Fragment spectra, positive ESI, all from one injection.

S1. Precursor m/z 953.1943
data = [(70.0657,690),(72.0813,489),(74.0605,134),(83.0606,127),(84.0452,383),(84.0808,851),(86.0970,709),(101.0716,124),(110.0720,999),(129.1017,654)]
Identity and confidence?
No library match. Formula: undetermined. Fragments with one fitting formula: 101.0716 C4H9N2O+, 86.0970 C5H12N+, 84.0808 C5H10N+, 84.0452 C4H6NO+, 83.0606 C4H7N2+, 74.0605 C3H8NO+, 72.0813 C4H10N+, 70.0657 C4H8N+. Possible markers: 86.0970 (leucine or isoleucine immonium), 84.0808 (lysine or pipecolate immonium), 84.0452 (glutamate or glutamine fragment).

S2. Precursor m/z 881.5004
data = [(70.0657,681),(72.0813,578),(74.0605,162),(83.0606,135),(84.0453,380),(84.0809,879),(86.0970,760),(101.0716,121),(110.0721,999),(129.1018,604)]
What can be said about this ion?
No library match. Formula: undetermined. Fragments with one fitting formula: 101.0716 C4H9N2O+, 86.0970 C5H12N+, 84.0809 C5H10N+, 83.0606 C4H7N2+, 74.0605 C3H8NO+, 72.0813 C4H10N+, 70.0657 C4H8N+. Possible markers: 86.0970 (leucine or isoleucine immonium), 84.0809 (lysine or pipecolate immonium), 70.0657 (proline immonium).

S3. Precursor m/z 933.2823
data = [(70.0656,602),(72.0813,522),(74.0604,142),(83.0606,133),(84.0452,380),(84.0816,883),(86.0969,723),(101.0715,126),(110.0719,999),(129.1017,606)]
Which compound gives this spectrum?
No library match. Formula: undetermined. Fragments with one fitting formula: 101.0715 C4H9N2O+, 86.0969 C5H12N+, 84.0816 C5H10N+, 84.0452 C4H6NO+, 83.0606 C4H7N2+, 74.0604 C3H8NO+, 72.0813 C4H10N+, 70.0656 C4H8N+. Possible markers: 86.0969 (leucine or isoleucine immonium), 84.0816 (lysine or pipecolate immonium), 84.0452 (glutamate or glutamine fragment).

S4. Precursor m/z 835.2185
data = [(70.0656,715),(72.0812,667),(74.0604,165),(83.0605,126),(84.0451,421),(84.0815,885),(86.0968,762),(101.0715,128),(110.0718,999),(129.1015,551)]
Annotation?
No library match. Formula: undetermined. Fragments with one fitting formula: 101.0715 C4H9N2O+, 86.0968 C5H12N+, 84.0815 C5H10N+, 84.0451 C4H6NO+, 83.0605 C4H7N2+, 74.0604 C3H8NO+, 72.0812 C4H10N+, 70.0656 C4H8N+. Possible markers: 86.0968 (leucine or isoleucine immonium), 84.0815 (lysine or pipecolate immonium), 84.0451 (glutamate or glutamine fragment).

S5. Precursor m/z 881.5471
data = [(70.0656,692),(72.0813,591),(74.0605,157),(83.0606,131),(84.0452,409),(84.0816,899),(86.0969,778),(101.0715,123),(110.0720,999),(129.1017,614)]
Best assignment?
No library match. Formula: undetermined. Fragments with one fitting formula: 101.0715 C4H9N2O+, 86.0969 C5H12N+, 84.0816 C5H10N+, 84.0452 C4H6NO+, 83.0606 C4H7N2+, 74.0605 C3H8NO+, 72.0813 C4H10N+, 70.0656 C4H8N+. Possible markers: 86.0969 (leucine or isoleucine immonium), 84.0816 (lysine or pipecolate immonium), 84.0452 (glutamate or glutamine fragment).

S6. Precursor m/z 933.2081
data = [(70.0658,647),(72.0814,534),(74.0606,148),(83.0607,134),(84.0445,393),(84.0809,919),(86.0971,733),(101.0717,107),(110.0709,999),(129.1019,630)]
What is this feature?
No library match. Formula: undetermined. Fragments with one fitting formula: 110.0709 C5H8N3+, 101.0717 C4H9N2O+, 86.0971 C5H12N+, 84.0809 C5H10N+, 84.0445 C4H6NO+, 83.0607 C4H7N2+, 74.0606 C3H8NO+, 72.0814 C4H10N+, 70.0658 C4H8N+. Possible markers: 110.0709 (histidine immonium), 86.0971 (leucine or isoleucine immonium), 84.0809 (lysine or pipecolate immonium).

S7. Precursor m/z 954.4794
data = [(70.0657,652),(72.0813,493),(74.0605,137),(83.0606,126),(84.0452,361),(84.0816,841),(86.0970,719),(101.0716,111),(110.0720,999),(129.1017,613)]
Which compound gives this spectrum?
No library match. Formula: undetermined. Fragments with one fitting formula: 101.0716 C4H9N2O+, 86.0970 C5H12N+, 84.0816 C5H10N+, 84.0452 C4H6NO+, 83.0606 C4H7N2+, 74.0605 C3H8NO+, 72.0813 C4H10N+, 70.0657 C4H8N+. Possible markers: 86.0970 (leucine or isoleucine immonium), 84.0816 (lysine or pipecolate immonium), 84.0452 (glutamate or glutamine fragment).

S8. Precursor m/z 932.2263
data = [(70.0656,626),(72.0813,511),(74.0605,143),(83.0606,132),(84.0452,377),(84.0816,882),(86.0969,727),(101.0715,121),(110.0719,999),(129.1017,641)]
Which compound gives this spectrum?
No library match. Formula: undetermined. Fragments with one fitting formula: 101.0715 C4H9N2O+, 86.0969 C5H12N+, 84.0816 C5H10N+, 84.0452 C4H6NO+, 83.0606 C4H7N2+, 74.0605 C3H8NO+, 72.0813 C4H10N+, 70.0656 C4H8N+. Possible markers: 86.0969 (leucine or isoleucine immonium), 84.0816 (lysine or pipecolate immonium), 84.0452 (glutamate or glutamine fragment).

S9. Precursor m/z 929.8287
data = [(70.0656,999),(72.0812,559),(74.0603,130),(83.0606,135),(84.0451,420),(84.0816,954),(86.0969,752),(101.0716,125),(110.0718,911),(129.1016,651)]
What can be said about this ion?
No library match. Formula: undetermined. Fragments with one fitting formula: 101.0716 C4H9N2O+, 86.0969 C5H12N+, 84.0816 C5H10N+, 84.0451 C4H6NO+, 83.0606 C4H7N2+, 74.0603 C3H8NO+, 72.0812 C4H10N+, 70.0656 C4H8N+. Possible markers: 86.0969 (leucine or isoleucine immonium), 84.0816 (lysine or pipecolate immonium), 84.0451 (glutamate or glutamine fragment).

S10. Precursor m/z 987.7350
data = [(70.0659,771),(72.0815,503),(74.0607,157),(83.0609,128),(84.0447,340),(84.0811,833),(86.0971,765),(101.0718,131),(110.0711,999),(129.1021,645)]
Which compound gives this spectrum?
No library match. Formula: undetermined. Fragments with one fitting formula: 110.0711 C5H8N3+, 101.0718 C4H9N2O+, 86.0971 C5H12N+, 84.0811 C5H10N+, 84.0447 C4H6NO+, 83.0609 C4H7N2+, 74.0607 C3H8NO+, 72.0815 C4H10N+, 70.0659 C4H8N+. Possible markers: 110.0711 (histidine immonium), 86.0971 (leucine or isoleucine immonium), 84.0811 (lysine or pipecolate immonium).

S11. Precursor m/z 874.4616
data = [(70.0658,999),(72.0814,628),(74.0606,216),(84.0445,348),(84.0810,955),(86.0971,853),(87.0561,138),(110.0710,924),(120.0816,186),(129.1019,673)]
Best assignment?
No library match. Formula: undetermined. Fragments with one fitting formula: 110.0710 C5H8N3+, 87.0561 C3H7N2O+, 86.0971 C5H12N+, 84.0810 C5H10N+, 84.0445 C4H6NO+, 74.0606 C3H8NO+, 72.0814 C4H10N+, 70.0658 C4H8N+. Possible markers: 110.0710 (histidine immonium), 86.0971 (leucine or isoleucine immonium), 84.0810 (lysine or pipecolate immonium).

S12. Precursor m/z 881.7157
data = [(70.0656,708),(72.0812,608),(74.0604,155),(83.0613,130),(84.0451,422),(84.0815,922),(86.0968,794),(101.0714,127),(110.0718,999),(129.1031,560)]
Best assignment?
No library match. Formula: undetermined. Fragments with one fitting formula: 101.0714 C4H9N2O+, 86.0968 C5H12N+, 84.0815 C5H10N+, 84.0451 C4H6NO+, 74.0604 C3H8NO+, 72.0812 C4H10N+, 70.0656 C4H8N+. Possible markers: 86.0968 (leucine or isoleucine immonium), 84.0815 (lysine or pipecolate immonium), 84.0451 (glutamate or glutamine fragment).

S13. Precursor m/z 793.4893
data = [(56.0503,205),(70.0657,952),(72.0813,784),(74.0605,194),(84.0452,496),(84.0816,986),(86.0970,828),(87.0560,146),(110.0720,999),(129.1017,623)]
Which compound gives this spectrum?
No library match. Formula: undetermined. Fragments with one fitting formula: 87.0560 C3H7N2O+, 86.0970 C5H12N+, 84.0816 C5H10N+, 84.0452 C4H6NO+, 74.0605 C3H8NO+, 72.0813 C4H10N+, 70.0657 C4H8N+, 56.0503 C3H6N+. Possible markers: 86.0970 (leucine or isoleucine immonium), 84.0816 (lysine or pipecolate immonium), 84.0452 (glutamate or glutamine fragment).

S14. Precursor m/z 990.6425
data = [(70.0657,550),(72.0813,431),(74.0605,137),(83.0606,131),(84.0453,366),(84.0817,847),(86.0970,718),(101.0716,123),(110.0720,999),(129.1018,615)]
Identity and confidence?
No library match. Formula: undetermined. Fragments with one fitting formula: 101.0716 C4H9N2O+, 86.0970 C5H12N+, 84.0453 C4H6NO+, 83.0606 C4H7N2+, 74.0605 C3H8NO+, 72.0813 C4H10N+, 70.0657 C4H8N+. Possible markers: 86.0970 (leucine or isoleucine immonium), 84.0453 (glutamate or glutamine fragment), 70.0657 (proline immonium).

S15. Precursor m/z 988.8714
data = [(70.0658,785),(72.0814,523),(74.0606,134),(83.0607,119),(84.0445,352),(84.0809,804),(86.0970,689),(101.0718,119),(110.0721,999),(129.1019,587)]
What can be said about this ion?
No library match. Formula: undetermined. Fragments with one fitting formula: 101.0718 C4H9N2O+, 86.0970 C5H12N+, 84.0809 C5H10N+, 84.0445 C4H6NO+, 83.0607 C4H7N2+, 74.0606 C3H8NO+, 72.0814 C4H10N+, 70.0658 C4H8N+. Possible markers: 86.0970 (leucine or isoleucine immonium), 84.0809 (lysine or pipecolate immonium), 84.0445 (glutamate or glutamine fragment).

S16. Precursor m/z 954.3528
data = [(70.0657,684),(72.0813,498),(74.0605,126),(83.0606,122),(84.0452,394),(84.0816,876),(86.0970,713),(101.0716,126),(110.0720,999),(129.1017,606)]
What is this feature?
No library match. Formula: undetermined. Fragments with one fitting formula: 101.0716 C4H9N2O+, 86.0970 C5H12N+, 84.0816 C5H10N+, 84.0452 C4H6NO+, 83.0606 C4H7N2+, 74.0605 C3H8NO+, 72.0813 C4H10N+, 70.0657 C4H8N+. Possible markers: 86.0970 (leucine or isoleucine immonium), 84.0816 (lysine or pipecolate immonium), 84.0452 (glutamate or glutamine fragment).

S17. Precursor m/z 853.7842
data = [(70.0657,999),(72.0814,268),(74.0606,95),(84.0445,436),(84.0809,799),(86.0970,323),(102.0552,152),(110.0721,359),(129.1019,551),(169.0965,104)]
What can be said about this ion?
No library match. Formula: undetermined. Fragments with one fitting formula: 102.0552 C4H8NO2+, 86.0970 C5H12N+, 84.0809 C5H10N+, 84.0445 C4H6NO+, 74.0606 C3H8NO+, 72.0814 C4H10N+, 70.0657 C4H8N+. Possible markers: 86.0970 (leucine or isoleucine immonium), 84.0809 (lysine or pipecolate immonium), 84.0445 (glutamate or glutamine fragment).

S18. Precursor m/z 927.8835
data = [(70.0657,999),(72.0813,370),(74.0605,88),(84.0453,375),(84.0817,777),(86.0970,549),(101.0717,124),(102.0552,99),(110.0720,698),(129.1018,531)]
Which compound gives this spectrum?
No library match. Formula: undetermined. Fragments with one fitting formula: 102.0552 C4H8NO2+, 101.0717 C4H9N2O+, 86.0970 C5H12N+, 74.0605 C3H8NO+, 72.0813 C4H10N+, 70.0657 C4H8N+. Possible markers: 86.0970 (leucine or isoleucine immonium), 70.0657 (proline immonium).

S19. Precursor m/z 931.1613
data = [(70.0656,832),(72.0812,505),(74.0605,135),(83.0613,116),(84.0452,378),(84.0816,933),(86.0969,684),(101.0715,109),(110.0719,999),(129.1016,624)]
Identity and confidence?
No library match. Formula: undetermined. Fragments with one fitting formula: 101.0715 C4H9N2O+, 86.0969 C5H12N+, 84.0816 C5H10N+, 84.0452 C4H6NO+, 74.0605 C3H8NO+, 72.0812 C4H10N+, 70.0656 C4H8N+. Possible markers: 86.0969 (leucine or isoleucine immonium), 84.0816 (lysine or pipecolate immonium), 84.0452 (glutamate or glutamine fragment).

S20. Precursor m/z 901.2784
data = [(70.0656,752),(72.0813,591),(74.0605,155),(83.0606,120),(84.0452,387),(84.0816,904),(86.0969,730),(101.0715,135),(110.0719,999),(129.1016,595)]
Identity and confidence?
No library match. Formula: undetermined. Fragments with one fitting formula: 101.0715 C4H9N2O+, 86.0969 C5H12N+, 84.0816 C5H10N+, 84.0452 C4H6NO+, 83.0606 C4H7N2+, 74.0605 C3H8NO+, 72.0813 C4H10N+, 70.0656 C4H8N+. Possible markers: 86.0969 (leucine or isoleucine immonium), 84.0816 (lysine or pipecolate immonium), 84.0452 (glutamate or glutamine fragment).

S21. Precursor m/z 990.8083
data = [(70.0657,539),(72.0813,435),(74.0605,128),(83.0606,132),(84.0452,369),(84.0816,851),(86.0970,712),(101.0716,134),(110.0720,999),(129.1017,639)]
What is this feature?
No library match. Formula: undetermined. Fragments with one fitting formula: 101.0716 C4H9N2O+, 86.0970 C5H12N+, 84.0816 C5H10N+, 84.0452 C4H6NO+, 83.0606 C4H7N2+, 74.0605 C3H8NO+, 72.0813 C4H10N+, 70.0657 C4H8N+. Possible markers: 86.0970 (leucine or isoleucine immonium), 84.0816 (lysine or pipecolate immonium), 84.0452 (glutamate or glutamine fragment).

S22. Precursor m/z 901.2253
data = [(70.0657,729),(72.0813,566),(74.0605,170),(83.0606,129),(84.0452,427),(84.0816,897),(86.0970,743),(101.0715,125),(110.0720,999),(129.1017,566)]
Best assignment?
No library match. Formula: undetermined. Fragments with one fitting formula: 101.0715 C4H9N2O+, 86.0970 C5H12N+, 84.0816 C5H10N+, 84.0452 C4H6NO+, 83.0606 C4H7N2+, 74.0605 C3H8NO+, 72.0813 C4H10N+, 70.0657 C4H8N+. Possible markers: 86.0970 (leucine or isoleucine immonium), 84.0816 (lysine or pipecolate immonium), 84.0452 (glutamate or glutamine fragment).

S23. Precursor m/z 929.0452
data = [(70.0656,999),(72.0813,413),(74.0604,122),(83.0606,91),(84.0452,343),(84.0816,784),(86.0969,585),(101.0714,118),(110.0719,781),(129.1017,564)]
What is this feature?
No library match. Formula: undetermined. Fragments with one fitting formula: 101.0714 C4H9N2O+, 86.0969 C5H12N+, 84.0816 C5H10N+, 84.0452 C4H6NO+, 83.0606 C4H7N2+, 74.0604 C3H8NO+, 72.0813 C4H10N+, 70.0656 C4H8N+. Possible markers: 86.0969 (leucine or isoleucine immonium), 84.0816 (lysine or pipecolate immonium), 84.0452 (glutamate or glutamine fragment).

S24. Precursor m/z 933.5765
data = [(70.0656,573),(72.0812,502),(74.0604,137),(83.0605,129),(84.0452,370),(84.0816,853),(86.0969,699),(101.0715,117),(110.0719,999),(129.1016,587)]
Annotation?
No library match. Formula: undetermined. Fragments with one fitting formula: 101.0715 C4H9N2O+, 86.0969 C5H12N+, 84.0816 C5H10N+, 84.0452 C4H6NO+, 83.0605 C4H7N2+, 74.0604 C3H8NO+, 72.0812 C4H10N+, 70.0656 C4H8N+. Possible markers: 86.0969 (leucine or isoleucine immonium), 84.0816 (lysine or pipecolate immonium), 84.0452 (glutamate or glutamine fragment).

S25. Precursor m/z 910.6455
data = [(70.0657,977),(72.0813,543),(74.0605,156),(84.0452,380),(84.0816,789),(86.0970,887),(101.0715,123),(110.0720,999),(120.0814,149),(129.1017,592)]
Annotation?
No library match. Formula: undetermined. Fragments with one fitting formula: 101.0715 C4H9N2O+, 86.0970 C5H12N+, 84.0816 C5H10N+, 84.0452 C4H6NO+, 74.0605 C3H8NO+, 72.0813 C4H10N+, 70.0657 C4H8N+. Possible markers: 86.0970 (leucine or isoleucine immonium), 84.0816 (lysine or pipecolate immonium), 84.0452 (glutamate or glutamine fragment).

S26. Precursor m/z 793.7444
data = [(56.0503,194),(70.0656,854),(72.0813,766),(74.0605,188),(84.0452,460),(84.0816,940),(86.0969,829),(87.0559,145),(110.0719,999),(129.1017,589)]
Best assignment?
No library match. Formula: undetermined. Fragments with one fitting formula: 87.0559 C3H7N2O+, 86.0969 C5H12N+, 84.0816 C5H10N+, 84.0452 C4H6NO+, 74.0605 C3H8NO+, 72.0813 C4H10N+, 70.0656 C4H8N+, 56.0503 C3H6N+. Possible markers: 86.0969 (leucine or isoleucine immonium), 84.0816 (lysine or pipecolate immonium), 84.0452 (glutamate or glutamine fragment).

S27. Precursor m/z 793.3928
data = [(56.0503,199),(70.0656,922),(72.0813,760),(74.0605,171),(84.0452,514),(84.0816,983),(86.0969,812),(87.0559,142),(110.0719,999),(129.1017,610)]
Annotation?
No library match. Formula: undetermined. Fragments with one fitting formula: 87.0559 C3H7N2O+, 86.0969 C5H12N+, 84.0816 C5H10N+, 84.0452 C4H6NO+, 74.0605 C3H8NO+, 72.0813 C4H10N+, 70.0656 C4H8N+, 56.0503 C3H6N+. Possible markers: 86.0969 (leucine or isoleucine immonium), 84.0816 (lysine or pipecolate immonium), 84.0452 (glutamate or glutamine fragment).

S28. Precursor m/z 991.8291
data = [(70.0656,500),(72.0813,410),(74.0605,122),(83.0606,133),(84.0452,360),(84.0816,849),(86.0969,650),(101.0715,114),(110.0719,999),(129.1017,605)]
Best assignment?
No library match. Formula: undetermined. Fragments with one fitting formula: 101.0715 C4H9N2O+, 86.0969 C5H12N+, 84.0816 C5H10N+, 84.0452 C4H6NO+, 83.0606 C4H7N2+, 74.0605 C3H8NO+, 72.0813 C4H10N+, 70.0656 C4H8N+. Possible markers: 86.0969 (leucine or isoleucine immonium), 84.0816 (lysine or pipecolate immonium), 84.0452 (glutamate or glutamine fragment).

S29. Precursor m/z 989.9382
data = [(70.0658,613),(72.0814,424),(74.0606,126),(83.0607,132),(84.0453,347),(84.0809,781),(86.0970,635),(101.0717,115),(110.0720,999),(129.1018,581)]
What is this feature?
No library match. Formula: undetermined. Fragments with one fitting formula: 101.0717 C4H9N2O+, 86.0970 C5H12N+, 84.0809 C5H10N+, 83.0607 C4H7N2+, 74.0606 C3H8NO+, 72.0814 C4H10N+, 70.0658 C4H8N+. Possible markers: 86.0970 (leucine or isoleucine immonium), 84.0809 (lysine or pipecolate immonium), 70.0658 (proline immonium).

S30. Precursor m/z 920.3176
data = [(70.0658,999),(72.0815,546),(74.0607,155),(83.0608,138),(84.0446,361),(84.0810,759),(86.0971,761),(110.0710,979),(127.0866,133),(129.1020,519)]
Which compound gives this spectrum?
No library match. Formula: undetermined. Fragments with one fitting formula: 110.0710 C5H8N3+, 86.0971 C5H12N+, 84.0810 C5H10N+, 84.0446 C4H6NO+, 83.0608 C4H7N2+, 74.0607 C3H8NO+, 72.0815 C4H10N+, 70.0658 C4H8N+. Possible markers: 110.0710 (histidine immonium), 86.0971 (leucine or isoleucine immonium), 84.0810 (lysine or pipecolate immonium).

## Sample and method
Species named by the depositors: Rattus norvegicus
Instrument: Thermo Q Exactive HF-X Orbitrap
Method: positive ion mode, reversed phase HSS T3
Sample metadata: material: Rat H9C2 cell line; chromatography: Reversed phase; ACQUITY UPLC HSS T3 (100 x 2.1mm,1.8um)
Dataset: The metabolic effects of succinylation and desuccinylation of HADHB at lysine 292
